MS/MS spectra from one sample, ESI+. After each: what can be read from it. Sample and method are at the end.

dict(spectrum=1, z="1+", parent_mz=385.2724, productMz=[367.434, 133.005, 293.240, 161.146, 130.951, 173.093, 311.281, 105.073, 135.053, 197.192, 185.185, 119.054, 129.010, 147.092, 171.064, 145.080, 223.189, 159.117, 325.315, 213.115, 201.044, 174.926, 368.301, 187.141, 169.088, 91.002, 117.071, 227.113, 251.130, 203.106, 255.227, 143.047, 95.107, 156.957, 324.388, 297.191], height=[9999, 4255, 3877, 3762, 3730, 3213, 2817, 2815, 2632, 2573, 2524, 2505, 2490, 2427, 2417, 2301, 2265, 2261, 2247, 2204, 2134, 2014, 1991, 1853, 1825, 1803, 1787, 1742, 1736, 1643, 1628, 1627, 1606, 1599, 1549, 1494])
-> Ion formula C25H37O3+; adduct and structure open. A better scan would help confirm this. Much of the strong signal is not assigned to this ion. tR 2532 s.

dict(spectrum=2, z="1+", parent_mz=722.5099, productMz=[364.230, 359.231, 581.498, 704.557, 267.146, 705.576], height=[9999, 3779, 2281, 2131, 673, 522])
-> Ion formula C41H73NO7P+; adduct and structure open. Class: Glycerophospholipids. A better scan would help confirm this. (p = 0.97). tR 2534 s.

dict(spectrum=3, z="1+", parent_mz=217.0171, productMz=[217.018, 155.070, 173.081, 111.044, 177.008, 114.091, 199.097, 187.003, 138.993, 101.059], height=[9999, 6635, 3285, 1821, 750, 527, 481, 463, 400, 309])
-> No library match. No formula scored well. Low-mass fragments fit 111.044 C6H7O2+. tR 2542 s.

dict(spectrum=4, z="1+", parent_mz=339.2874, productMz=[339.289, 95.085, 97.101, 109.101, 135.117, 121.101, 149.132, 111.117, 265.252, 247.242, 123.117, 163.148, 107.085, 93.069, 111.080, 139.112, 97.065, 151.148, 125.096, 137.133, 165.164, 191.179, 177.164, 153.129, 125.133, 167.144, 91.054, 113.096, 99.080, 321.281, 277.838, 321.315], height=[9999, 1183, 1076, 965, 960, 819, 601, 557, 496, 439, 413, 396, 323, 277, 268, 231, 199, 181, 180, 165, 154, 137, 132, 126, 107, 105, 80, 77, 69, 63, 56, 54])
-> Ion C21H39O3+, likely [M+H-H2O]+ of C21H40O4; structure open. (p = 0.84). tR 2547 s.
Annotated peaks: 91.054 C7H7+; 93.069 C7H9+; 95.085 C7H11+; 97.065 C6H9O+; 97.101 C7H13+; 99.080 C6H11O+; 107.085 C8H11+; 109.101 C8H13+; 111.080 C7H11O+; 111.117 C8H15+; 113.096 C7H13O+; 121.101 C9H13+; 123.117 C9H15+; 125.096 C8H13O+; 125.133 C9H17+; 135.117 C10H15+; 137.133 C10H17+; 139.112 C9H15O+; 149.132 C11H17+; 151.148 C11H19+; 163.148 C12H19+; 165.164 C12H21+; 177.164 C13H21+; 191.179 C14H23+; 247.242 C18H31+; 265.252 C18H33O+; 339.289 C21H39O3+ (precursor)

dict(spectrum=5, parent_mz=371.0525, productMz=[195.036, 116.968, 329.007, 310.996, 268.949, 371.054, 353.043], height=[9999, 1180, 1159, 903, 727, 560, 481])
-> Reads as metal adduct ion. A better scan would help confirm this. (p = 0.76). tR 2550 s.

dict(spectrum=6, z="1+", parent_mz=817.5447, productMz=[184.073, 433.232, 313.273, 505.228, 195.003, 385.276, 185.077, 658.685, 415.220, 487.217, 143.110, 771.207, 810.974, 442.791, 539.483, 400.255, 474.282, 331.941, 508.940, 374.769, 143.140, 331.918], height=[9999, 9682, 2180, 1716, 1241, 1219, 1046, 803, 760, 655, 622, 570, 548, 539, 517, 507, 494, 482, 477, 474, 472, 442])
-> Tentatively the lipid PC 38:9 (C46H74NO8P, [M+NH4]+). A better scan would help confirm this. (p = 0.65). tR 2556 s.
Annotated peaks: 184.073 C5H15NO4P+; 313.273 C19H37O3+; 539.483 C37H63O2+

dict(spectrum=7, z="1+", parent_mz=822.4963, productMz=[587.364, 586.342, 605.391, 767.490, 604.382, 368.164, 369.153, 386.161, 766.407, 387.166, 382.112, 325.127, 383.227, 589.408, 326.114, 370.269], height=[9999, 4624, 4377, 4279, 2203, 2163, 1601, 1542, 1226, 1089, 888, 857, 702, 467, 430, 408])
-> Ion formula probably C44H72NO13+. (p = 0.66). tR 2567 s.
Annotated peaks: 325.127 C16H21O7+; 368.164 C25H22NO2+; 369.153 C18H25O8+; 382.112 C17H20NO9+; 383.227 C17H35O9+; 387.166 C18H27O9+; 586.342 C26H52NO13+; 587.364 C27H55O13+; 589.408 C35H57O7+; 604.382 C34H54NO8+; 767.490 C42H71O12+

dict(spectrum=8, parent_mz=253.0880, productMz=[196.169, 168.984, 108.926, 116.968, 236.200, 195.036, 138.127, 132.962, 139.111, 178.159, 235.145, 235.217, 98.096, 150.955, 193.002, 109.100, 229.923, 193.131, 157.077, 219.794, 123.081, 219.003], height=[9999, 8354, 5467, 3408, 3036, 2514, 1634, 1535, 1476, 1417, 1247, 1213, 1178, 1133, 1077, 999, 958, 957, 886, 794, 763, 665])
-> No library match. No formula scored well. Low-mass fragments fit 139.111 C9H15O+, 123.081 C8H11O+. tR 2573 s.

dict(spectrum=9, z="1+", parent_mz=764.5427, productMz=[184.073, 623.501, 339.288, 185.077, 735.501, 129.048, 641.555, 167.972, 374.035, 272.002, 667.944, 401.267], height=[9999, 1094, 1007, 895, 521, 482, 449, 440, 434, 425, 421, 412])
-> Ion formula probably C40H79NO10P+. A better scan would help confirm this. (p = 0.66). tR 2578 s.
Annotated peaks: 184.073 C5H15NO4P+; 339.288 C21H39O3+; 623.501 C34H72O7P+

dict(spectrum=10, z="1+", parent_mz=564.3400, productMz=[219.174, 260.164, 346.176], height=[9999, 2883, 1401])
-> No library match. Candidate ion formulas, none certain: C33H46N3O5+ (score 0.45, explains 100%). tR 2585 s.

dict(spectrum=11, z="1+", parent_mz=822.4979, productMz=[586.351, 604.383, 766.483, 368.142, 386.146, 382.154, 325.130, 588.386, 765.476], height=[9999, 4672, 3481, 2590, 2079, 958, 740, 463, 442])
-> Ion C48H69N3NaO7+, likely [M+Na]+ of C48H69N3O7; structure open. A better scan would help confirm this. (p = 0.83). tR 2590 s.
Annotated peaks: 325.130 C20H18N2NaO+; 386.146 C21H21N3NaO3+; 604.383 C35H53N2NaO5+•
Candidates for C48H69N3O7 [M+Na]+, with the chance of each: CC(C)(C)c1cc(Cn2c(=O)n(Cc3cc(C(C)(C)C)c(O)c(C(C)(C)C)c3)c(=O)n(Cc3cc(C(C)(C)C)c(O)c(C(C)(C)CO)c3)c2=O)cc(C(C)(C)C)c1O (in silico), p=0.05; CC(C)(C)c1cc(Cn2c(=O)n(Cc3cc(C(C)(C)C)c(O)c(C(C)(C)C)c3)c(=O)n(C(O)c3cc(C(C)(C)C)c(O)c(C(C)(C)C)c3)c2=O)cc(C(C)(C)C)c1O (in silico), p=0.03; CC(C)(C)c1cc(Cn2c(=O)n(Cc3cc(C(C)(C)C)c(O)c(C(C)(C)C)c3)c(=O)n(Cc3cc(C(C)(C)C)c(O)c(C(C)(C)C)c3O)c2=O)cc(C(C)(C)C)c1O (in silico), p=0.03; not listed, p=0.89

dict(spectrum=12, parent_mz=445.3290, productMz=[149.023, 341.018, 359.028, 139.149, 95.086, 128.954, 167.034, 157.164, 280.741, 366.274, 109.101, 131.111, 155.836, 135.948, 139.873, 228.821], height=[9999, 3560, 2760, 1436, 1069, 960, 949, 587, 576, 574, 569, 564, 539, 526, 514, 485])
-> Reads as siloxane background ion. A better scan would help confirm this. (p = 0.93). tR 2590 s.

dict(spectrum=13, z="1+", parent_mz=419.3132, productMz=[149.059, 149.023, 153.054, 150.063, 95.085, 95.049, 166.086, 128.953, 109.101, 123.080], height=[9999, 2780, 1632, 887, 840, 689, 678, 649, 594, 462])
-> Ion C26H43O4+, likely [M+H]+ of C26H42O4; structure open. (p = 0.88). tR 2595 s.
Annotated peaks: 95.049 C6H7O+; 95.085 C7H11+; 109.101 C8H13+; 123.080 C8H11O+; 149.023 C8H5O3+; 149.059 C9H9O2+; 153.054 C8H9O3+

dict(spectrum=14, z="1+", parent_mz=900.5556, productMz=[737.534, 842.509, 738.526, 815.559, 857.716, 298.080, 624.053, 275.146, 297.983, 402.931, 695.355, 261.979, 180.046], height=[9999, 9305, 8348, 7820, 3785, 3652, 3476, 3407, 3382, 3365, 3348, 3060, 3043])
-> Ion formula probably C47H83NO13P+. This ion alone may not settle the call. tR 2606 s.

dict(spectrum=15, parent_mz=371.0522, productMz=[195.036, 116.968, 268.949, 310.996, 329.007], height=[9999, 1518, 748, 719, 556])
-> Reads as metal adduct ion. (p = 0.78). tR 2613 s.

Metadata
Organism: Homo sapiens
Acquired on: LTQ Orbitrap Velos
Sample: time: 12 hours; treatment: mock infection; material: Calu-3 2B4 cells; method: lipidomics, positive mode
Dataset: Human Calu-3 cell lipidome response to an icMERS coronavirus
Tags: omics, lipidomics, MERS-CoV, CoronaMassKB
